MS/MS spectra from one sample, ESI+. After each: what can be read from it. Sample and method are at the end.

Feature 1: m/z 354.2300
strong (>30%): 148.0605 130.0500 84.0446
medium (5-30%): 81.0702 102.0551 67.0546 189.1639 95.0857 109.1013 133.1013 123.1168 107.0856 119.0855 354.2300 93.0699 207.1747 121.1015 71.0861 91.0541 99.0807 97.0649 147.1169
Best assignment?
Likely formula C19H31NO5 ([M+H]+, ion C19H32NO5+). Likely class: Carboxylic acids and derivatives. Estimated probability 0.86. RT 291 s.
Annotated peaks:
  354.2300 C19H32NO5+ precursor
  207.1747 C14H23O+
  189.1639 C14H21+
  148.0605 C5H10NO4+
  147.1169 C11H15+
  130.0500 C5H8NO3+
  123.1168 C9H15+
  119.0855 C9H11+
  109.1013 C8H13+
  107.0856 C8H11+
  102.0551 C4H8NO2+
  99.0807 C6H11O+
  97.0649 C6H9O+
  95.0857 C7H11+
  93.0699 C7H9+
  91.0541 C7H7+
  84.0446 C4H6NO+
  81.0702 C6H9+
  71.0861 C5H11+
  67.0546 C5H7+

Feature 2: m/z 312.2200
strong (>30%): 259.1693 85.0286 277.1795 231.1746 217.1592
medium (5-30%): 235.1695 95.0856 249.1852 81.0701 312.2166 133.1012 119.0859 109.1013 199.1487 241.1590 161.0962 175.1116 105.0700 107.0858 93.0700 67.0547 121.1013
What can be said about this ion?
Ion formula probably C17H30NO4+. Estimated probability 0.79. RT 294 s.
Annotated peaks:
  312.2166 C17H30NO4+ precursor
  277.1795 C17H25O3+
  259.1693 C17H23O2+
  249.1852 C16H25O2+
  241.1590 C17H21O+
  235.1695 C15H23O2+
  231.1746 C16H23O+
  217.1592 C15H21O+
  199.1487 C15H19+
  161.0962 C11H13O+
  119.0859 C9H11+
  109.1013 C8H13+
  107.0858 C8H11+
  105.0700 C8H9+
  95.0856 C7H11+
  93.0700 C7H9+
  85.0286 C4H5O2+
  81.0701 C6H9+
  67.0547 C5H7+

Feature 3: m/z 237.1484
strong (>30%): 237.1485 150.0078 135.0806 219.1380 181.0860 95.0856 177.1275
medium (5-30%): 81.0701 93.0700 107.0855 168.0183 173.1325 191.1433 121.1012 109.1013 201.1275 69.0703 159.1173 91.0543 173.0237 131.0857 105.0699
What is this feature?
The ion is C14H21O3+. Estimated probability 1.00. RT 294 s.
Annotated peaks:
  237.1485 C14H21O3+ precursor
  219.1380 C14H19O2+
  201.1275 C14H17O+
  191.1433 C13H19O+
  181.0860 C10H13O3+
  177.1275 C12H17O+
  173.1325 C13H17+
  159.1173 C12H15+
  135.0806 C9H11O+
  131.0857 C10H11+
  109.1013 C8H13+
  107.0855 C8H11+
  105.0699 C8H9+
  95.0856 C7H11+
  93.0700 C7H9+
  91.0543 C7H7+
  81.0701 C6H9+
  69.0703 C5H9+

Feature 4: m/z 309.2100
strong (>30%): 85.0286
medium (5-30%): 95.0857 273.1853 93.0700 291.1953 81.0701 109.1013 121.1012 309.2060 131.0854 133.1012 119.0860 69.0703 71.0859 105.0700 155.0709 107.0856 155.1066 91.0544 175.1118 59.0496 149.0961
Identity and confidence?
Low-mass fragments fit 131.0854 C10H11+, 119.0860 C9H11+, 109.1013 C8H13+, 107.0856 C8H11+, 105.0700 C8H9+, 95.0857 C7H11+, 93.0700 C7H9+, 91.0544 C7H7+, 85.0286 C4H5O2+, 81.0701 C6H9+, 71.0859 C5H11+, 69.0703 C5H9+, 59.0496 C3H7O+. Candidate ion formulas, none certain: C15H33O4S+ (score 0.08, explains 85%). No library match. RT 295 s.

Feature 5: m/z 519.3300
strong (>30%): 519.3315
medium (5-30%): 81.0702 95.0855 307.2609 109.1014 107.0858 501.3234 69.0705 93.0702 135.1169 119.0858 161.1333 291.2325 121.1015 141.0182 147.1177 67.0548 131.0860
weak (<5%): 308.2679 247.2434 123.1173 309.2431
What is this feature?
Ion formula probably C28H48NaO7+. This scan alone may not settle the call. Estimated probability 0.69. RT 296 s.
Annotated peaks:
  519.3315 C28H48NaO7+ precursor
  309.2431 C19H33O3+
  307.2609 C18H36NaO2+
  291.2325 C19H31O2+
  247.2434 C18H31+
  161.1333 C12H17+
  147.1177 C11H15+
  141.0182 C6H5O4+
  135.1169 C10H15+
  131.0860 C10H11+
  123.1173 C9H15+
  119.0858 C9H11+
  109.1014 C8H13+
  107.0858 C8H11+
  95.0855 C7H11+
  93.0702 C7H9+
  81.0702 C6H9+
  69.0705 C5H9+
  67.0548 C5H7+

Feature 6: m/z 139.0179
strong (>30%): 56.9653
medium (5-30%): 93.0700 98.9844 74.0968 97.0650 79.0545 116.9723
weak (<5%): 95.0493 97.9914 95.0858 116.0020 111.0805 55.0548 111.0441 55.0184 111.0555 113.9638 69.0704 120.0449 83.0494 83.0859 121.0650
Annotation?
Probably not a sample metabolite as such: calcium adduct ion, CaC4H7N2O+. Estimated probability 0.79. RT 297 s.

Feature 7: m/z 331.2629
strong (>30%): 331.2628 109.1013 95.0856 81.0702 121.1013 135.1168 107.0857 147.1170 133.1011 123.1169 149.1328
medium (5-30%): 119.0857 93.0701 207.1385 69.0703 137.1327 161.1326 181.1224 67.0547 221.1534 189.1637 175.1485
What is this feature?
A weak lead: FA 22:4;O, C22H36O3, [M+H-H2O]+. Estimated probability 0.80. RT 297 s.
Annotated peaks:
  331.2628 C22H35O2+ precursor
  221.1534 C14H21O2+
  207.1385 C13H19O2+
  189.1637 C14H21+
  181.1224 C11H17O2+
  175.1485 C13H19+
  161.1326 C12H17+
  149.1328 C11H17+
  147.1170 C11H15+
  137.1327 C10H17+
  135.1168 C10H15+
  123.1169 C9H15+
  119.0857 C9H11+
  109.1013 C8H13+
  107.0857 C8H11+
  95.0856 C7H11+
  93.0701 C7H9+
  81.0702 C6H9+
  69.0703 C5H9+
  67.0547 C5H7+

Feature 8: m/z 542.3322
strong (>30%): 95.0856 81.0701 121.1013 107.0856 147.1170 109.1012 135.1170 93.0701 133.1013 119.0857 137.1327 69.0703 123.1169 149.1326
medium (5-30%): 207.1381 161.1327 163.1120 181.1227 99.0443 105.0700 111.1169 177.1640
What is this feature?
Low-mass fragments fit 161.1327 C12H17+, 149.1326 C11H17+, 147.1170 C11H15+, 137.1327 C10H17+, 135.1170 C10H15+, 123.1169 C9H15+, 119.0857 C9H11+, 111.1169 C8H15+, 109.1012 C8H13+, 107.0856 C8H11+, 105.0700 C8H9+, 95.0856 C7H11+, 93.0701 C7H9+, 81.0701 C6H9+, 69.0703 C5H9+. Candidate ion formulas, none certain: C28H48NO9+ (score 0.41, explains 100%). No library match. RT 297 s.

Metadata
Organism: Homo sapiens
Mass spectrometer: Q Exactive
Run details: material: urine; method: C18 positive ESI, Q Exactive; clinical group: healthy; extract: methanol
Study: Amerindians UrbanizationGradient
Accession: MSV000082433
